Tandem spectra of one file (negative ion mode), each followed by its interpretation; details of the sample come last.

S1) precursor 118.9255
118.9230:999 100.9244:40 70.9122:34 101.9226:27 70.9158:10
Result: Likely inorganic or metal-containing ion. (p = 0.80). RT 266 s. CE 21.5.

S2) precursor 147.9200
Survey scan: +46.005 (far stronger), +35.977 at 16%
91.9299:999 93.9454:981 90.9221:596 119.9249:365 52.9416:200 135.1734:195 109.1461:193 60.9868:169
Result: Likely inorganic or metal-containing ion. (p = 0.80). RT 265 s. CE 21.5.

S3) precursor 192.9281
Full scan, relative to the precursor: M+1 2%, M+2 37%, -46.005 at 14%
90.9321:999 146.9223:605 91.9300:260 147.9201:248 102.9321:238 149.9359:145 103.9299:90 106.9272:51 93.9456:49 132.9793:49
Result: Likely inorganic or metal-containing ion. (p = 0.80). RT 262 s. CE 21.5.

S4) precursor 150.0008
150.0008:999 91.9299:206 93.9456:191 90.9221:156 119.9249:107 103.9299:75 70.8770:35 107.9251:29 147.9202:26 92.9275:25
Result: Likely inorganic or metal-containing ion. (p = 0.80) The spectrum may be mixed. RT 263 s. CE 21.5.

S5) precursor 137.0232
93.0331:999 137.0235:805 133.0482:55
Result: Likely inorganic or metal-containing ion. This scan alone may not settle the call. (p = 0.78). RT 266 s. CE 21.5.

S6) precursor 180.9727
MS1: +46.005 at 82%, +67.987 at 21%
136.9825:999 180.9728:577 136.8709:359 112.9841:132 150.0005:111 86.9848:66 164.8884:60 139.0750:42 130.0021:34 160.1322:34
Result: Likely inorganic or metal-containing ion. (p = 0.80). RT 265 s. CE 21.5.

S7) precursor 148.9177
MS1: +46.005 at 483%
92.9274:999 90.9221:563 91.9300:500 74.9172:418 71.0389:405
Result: Likely inorganic or metal-containing ion. (p = 0.65). RT 265 s. CE 21.5.

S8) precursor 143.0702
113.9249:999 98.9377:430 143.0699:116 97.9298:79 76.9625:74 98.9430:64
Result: Likely inorganic or metal-containing ion. (p = 0.80) The spectrum may be mixed. RT 266 s. CE 21.5.

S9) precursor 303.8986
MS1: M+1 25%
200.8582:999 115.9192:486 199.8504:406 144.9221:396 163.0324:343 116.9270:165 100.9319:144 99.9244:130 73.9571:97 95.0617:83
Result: Likely inorganic or metal-containing ion. (p = 0.80). RT 263 s. CE 21.5.

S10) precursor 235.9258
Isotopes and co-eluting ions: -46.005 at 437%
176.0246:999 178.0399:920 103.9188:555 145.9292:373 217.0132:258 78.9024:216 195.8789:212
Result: Likely inorganic or metal-containing ion. This scan alone may not settle the call. (p = 0.78). RT 263 s. CE 21.5.

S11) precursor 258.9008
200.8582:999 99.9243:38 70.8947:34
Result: Likely inorganic or metal-containing ion. This scan alone may not settle the call. (p = 0.78). RT 265 s. CE 21.5.

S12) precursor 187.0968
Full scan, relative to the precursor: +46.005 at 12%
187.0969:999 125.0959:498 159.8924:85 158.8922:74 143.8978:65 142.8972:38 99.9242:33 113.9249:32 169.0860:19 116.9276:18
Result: Likely inorganic or metal-containing ion. This scan alone may not settle the call. (p = 0.78). RT 264 s. CE 21.5.

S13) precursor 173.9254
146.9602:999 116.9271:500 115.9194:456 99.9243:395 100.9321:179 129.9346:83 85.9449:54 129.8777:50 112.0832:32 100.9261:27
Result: Likely inorganic or metal-containing ion. (p = 0.80). RT 263 s. CE 21.5.

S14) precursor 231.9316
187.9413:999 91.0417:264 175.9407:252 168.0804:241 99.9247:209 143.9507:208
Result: Likely inorganic or metal-containing ion. (p = 0.65) The spectrum may be mixed. RT 263 s. CE 21.5.

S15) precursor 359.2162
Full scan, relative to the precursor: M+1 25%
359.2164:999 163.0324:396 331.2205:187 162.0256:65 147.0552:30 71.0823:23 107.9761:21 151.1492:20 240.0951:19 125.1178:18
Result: Mass differences fit CO to 331.2205. Formula: undetermined. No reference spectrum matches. RT 265 s. CE 21.5.

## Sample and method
Species: Solanum lycopersicum
Instrument: Thermo Q Exactive Plus Orbitrap
This injection: extract: isopropanol/chloroform/methanol lipid extraction; strain: Moneymaker; treatment: control (no waterlogging); method: C30 reversed phase, negative mode; material: roots; chromatography: Reversed phase; Thermo Accucore C30 (150 x 2.1mm,2.6um)
Project: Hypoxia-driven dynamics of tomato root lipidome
